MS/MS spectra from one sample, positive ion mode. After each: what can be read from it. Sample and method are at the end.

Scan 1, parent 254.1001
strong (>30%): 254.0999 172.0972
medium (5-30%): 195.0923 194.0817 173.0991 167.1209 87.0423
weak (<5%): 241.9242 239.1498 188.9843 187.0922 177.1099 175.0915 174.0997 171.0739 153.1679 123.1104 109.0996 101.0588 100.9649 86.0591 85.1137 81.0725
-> Ion C10H17NNaO5+, likely [M+Na]+ of C10H17NO5; structure open. A better scan would help confirm this. Confidence 0.71. Observed at 8.1 min.
Candidates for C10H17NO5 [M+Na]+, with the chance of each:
  2-[acetyl(2-acetyloxyethyl)amino]ethyl acetate, CC(=O)OCCN(CCOC(C)=O)C(C)=O: 0.42
  something else: 0.58
Peak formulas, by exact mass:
  86.0591 = C4H8NO+
  101.0588 = C5H9O2+
  172.0972 = C8H14NO3+
  194.0817 = C10H12NO3+
  254.0999 = C10H17NNaO5+ (precursor)

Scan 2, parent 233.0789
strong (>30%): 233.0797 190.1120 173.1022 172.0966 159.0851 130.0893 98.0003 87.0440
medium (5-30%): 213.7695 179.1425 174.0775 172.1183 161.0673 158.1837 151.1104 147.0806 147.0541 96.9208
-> By mass alone: 87.0440 C4H7O2+. Observed at 8.1 min.

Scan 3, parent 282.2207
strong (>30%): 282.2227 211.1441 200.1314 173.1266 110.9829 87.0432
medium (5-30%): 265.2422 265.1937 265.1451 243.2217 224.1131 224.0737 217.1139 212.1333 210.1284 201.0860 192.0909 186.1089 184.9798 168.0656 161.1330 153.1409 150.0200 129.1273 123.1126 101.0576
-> Precursor loses NH3 to 265.1937. By mass alone: 161.1330 C12H17+. Observed at 7.9 min.

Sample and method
Organism or sample type: Homo sapiens
Mass spectrometer: maXis (Bruker Daltonics maXis series)
Preparation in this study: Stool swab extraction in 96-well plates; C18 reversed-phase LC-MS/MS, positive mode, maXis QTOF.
Material: human stool
Dataset: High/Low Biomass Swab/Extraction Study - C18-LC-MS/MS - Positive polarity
